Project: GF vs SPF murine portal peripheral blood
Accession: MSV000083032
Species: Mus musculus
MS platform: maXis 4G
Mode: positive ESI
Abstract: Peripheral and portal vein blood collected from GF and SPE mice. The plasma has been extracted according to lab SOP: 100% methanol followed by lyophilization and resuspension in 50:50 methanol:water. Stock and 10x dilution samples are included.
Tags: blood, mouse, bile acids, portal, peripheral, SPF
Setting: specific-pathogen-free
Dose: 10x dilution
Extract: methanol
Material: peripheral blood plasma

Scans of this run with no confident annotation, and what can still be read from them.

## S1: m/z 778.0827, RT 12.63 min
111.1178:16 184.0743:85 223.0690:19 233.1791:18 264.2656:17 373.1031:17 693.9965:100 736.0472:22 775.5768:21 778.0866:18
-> Formula: undetermined. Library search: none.

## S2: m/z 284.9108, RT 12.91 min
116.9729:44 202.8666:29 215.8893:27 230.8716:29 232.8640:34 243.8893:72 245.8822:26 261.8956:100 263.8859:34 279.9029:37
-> Likely inorganic or metal-containing ion.

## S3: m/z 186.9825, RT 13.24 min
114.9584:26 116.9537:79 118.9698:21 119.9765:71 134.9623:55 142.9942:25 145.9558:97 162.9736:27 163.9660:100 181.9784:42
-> Likely inorganic or metal-containing ion.

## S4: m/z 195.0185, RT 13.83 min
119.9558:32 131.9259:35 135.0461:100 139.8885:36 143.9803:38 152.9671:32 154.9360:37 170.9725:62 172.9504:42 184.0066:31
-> Likely inorganic or metal-containing ion.

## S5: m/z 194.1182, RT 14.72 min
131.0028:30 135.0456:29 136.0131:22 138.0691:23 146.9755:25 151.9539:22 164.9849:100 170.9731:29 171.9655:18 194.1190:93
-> Ion formula probably C11H16NO2+. A better scan would help confirm this. Much of the strong signal is not assigned to this ion.
